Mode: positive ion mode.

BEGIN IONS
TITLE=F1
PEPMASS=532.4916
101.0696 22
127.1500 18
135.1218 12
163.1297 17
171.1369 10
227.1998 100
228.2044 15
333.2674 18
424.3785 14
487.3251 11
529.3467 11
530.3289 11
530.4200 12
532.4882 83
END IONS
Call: By mass alone: 101.0696 C4H9N2O+. Observed at 9.7 min.

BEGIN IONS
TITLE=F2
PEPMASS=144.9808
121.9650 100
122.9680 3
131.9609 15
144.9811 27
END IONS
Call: Reads as inorganic or metal-containing ion. Observed at 9.8 min.

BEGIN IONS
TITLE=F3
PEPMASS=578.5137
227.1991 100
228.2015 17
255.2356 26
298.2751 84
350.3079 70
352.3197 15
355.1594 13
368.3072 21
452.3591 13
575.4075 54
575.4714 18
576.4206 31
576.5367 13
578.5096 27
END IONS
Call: Tentative composition C36H68NO4+. Observed at 9.7 min.

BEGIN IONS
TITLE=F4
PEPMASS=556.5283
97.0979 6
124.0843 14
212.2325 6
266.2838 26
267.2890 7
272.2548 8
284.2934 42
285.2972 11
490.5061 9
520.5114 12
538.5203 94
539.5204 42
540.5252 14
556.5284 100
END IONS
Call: The ion is C34H70NO4+. A better scan would help confirm this. Observed at 9.8 min.

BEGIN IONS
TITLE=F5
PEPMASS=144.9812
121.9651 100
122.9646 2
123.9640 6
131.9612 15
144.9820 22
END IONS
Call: Reads as inorganic or metal-containing ion. Observed at 9.8 min.

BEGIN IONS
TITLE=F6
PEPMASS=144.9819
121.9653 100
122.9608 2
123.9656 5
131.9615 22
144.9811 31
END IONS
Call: Reads as inorganic or metal-containing ion. Observed at 9.7 min.

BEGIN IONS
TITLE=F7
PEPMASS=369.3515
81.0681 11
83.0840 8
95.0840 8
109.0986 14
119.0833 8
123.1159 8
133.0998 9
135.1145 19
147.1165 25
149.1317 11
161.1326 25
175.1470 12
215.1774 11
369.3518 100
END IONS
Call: The ion is C27H45+. A better scan would help confirm this. Observed at 9.7 min.

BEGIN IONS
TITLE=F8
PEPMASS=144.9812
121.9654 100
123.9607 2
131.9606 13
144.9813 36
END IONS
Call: Reads as inorganic or metal-containing ion. Observed at 9.8 min.

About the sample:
Sample origin: Homo sapiens
Acquired on: maXis impact HD
Study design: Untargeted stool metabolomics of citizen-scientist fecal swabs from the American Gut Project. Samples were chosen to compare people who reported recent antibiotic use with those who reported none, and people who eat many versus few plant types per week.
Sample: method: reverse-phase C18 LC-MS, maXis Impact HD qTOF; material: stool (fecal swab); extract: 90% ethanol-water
Project: American Gut Phase 1 - Metabolomics
Repository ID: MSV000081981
